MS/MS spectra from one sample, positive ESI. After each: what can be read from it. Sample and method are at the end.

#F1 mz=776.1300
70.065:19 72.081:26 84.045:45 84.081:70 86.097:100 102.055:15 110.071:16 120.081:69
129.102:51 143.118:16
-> Small ions: 143.118 C7H15N2O+, 129.102 C6H13N2O+, 120.081 C8H10N+, 110.071 C5H8N3+, 102.055 C4H8NO2+, 86.097 C5H12N+, 84.081 C5H10N+, 84.045 C4H6NO+, 72.081 C4H10N+, 70.065 C4H8N+. Commonly read as 120.081 (phenylalanine immonium), 110.071 (histidine immonium), 86.097 (leucine or isoleucine immonium), though other structures fit. Eluted at 4.2 min.

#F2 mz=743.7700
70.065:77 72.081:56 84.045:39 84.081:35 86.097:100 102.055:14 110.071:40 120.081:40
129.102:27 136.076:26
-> Small ions: 136.076 C8H10NO+, 129.102 C6H13N2O+, 120.081 C8H10N+, 110.071 C5H8N3+, 102.055 C4H8NO2+, 86.097 C5H12N+, 84.081 C5H10N+, 84.045 C4H6NO+, 72.081 C4H10N+, 70.065 C4H8N+. Commonly read as 136.076 (tyrosine immonium), 120.081 (phenylalanine immonium), 110.071 (histidine immonium), though other structures fit. Eluted at 4.7 min.

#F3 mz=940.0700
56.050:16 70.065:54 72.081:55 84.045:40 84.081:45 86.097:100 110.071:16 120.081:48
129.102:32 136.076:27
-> Small ions: 136.076 C8H10NO+, 129.102 C6H13N2O+, 120.081 C8H10N+, 110.071 C5H8N3+, 86.097 C5H12N+, 84.081 C5H10N+, 84.045 C4H6NO+, 72.081 C4H10N+, 70.065 C4H8N+, 56.050 C3H6N+. Commonly read as 136.076 (tyrosine immonium), 120.081 (phenylalanine immonium), 110.071 (histidine immonium), though other structures fit. Eluted at 5.4 min.

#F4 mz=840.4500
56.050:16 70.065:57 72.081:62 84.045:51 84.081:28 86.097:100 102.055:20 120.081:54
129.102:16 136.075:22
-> Small ions: 129.102 C6H13N2O+, 120.081 C8H10N+, 102.055 C4H8NO2+, 86.097 C5H12N+, 84.081 C5H10N+, 84.045 C4H6NO+, 72.081 C4H10N+, 70.065 C4H8N+, 56.050 C3H6N+. Commonly read as 120.081 (phenylalanine immonium), 86.097 (leucine or isoleucine immonium), 84.081 (lysine or pipecolate immonium), though other structures fit. Eluted at 4.8 min.

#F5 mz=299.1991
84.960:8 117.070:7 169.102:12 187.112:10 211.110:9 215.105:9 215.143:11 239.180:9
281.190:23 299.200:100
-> Ion formula probably C20H27O2+. Confidence 0.90. Eluted at 4.6 min.
Annotated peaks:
299.200 = C20H27O2+ (precursor)
281.190 = C20H25O+ loss of H2O
239.180 = C18H23+ loss of C2H4O2
215.143 = C15H19O+ loss of C5H8O
187.112 = C13H15O+
169.102 = C13H13+
117.070 = C9H9+

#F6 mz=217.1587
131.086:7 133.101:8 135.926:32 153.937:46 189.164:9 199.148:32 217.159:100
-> Ion formula probably C15H21O+. Eluted at 7.8 min.

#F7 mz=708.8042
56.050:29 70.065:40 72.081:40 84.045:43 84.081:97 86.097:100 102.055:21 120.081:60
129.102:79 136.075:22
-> Small ions: 129.102 C6H13N2O+, 120.081 C8H10N+, 102.055 C4H8NO2+, 86.097 C5H12N+, 84.081 C5H10N+, 84.045 C4H6NO+, 72.081 C4H10N+, 70.065 C4H8N+, 56.050 C3H6N+. Commonly read as 120.081 (phenylalanine immonium), 86.097 (leucine or isoleucine immonium), 84.081 (lysine or pipecolate immonium), though other structures fit. Eluted at 3.8 min.

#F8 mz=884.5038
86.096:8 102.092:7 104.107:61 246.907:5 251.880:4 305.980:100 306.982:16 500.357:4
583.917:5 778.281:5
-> Small ions: 104.107 C5H14NO+, 102.092 C5H12NO+, 86.096 C5H12N+. Commonly read as 104.107 (choline), though other structures fit. Eluted at 8.8 min.

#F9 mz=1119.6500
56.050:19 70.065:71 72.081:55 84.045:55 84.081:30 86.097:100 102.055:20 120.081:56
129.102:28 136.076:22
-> Small ions: 136.076 C8H10NO+, 129.102 C6H13N2O+, 120.081 C8H10N+, 102.055 C4H8NO2+, 86.097 C5H12N+, 84.081 C5H10N+, 84.045 C4H6NO+, 72.081 C4H10N+, 70.065 C4H8N+, 56.050 C3H6N+. Commonly read as 136.076 (tyrosine immonium), 120.081 (phenylalanine immonium), 86.097 (leucine or isoleucine immonium), though other structures fit. Eluted at 5.1 min.

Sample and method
Organism: Mus musculus
Acquired on: Q Exactive
Preparation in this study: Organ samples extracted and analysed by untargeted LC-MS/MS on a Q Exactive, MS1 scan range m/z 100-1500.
Material: brain
Sex: female
Title: ABX 3D Mouse Plates 22-28
Tags: 3DMouse
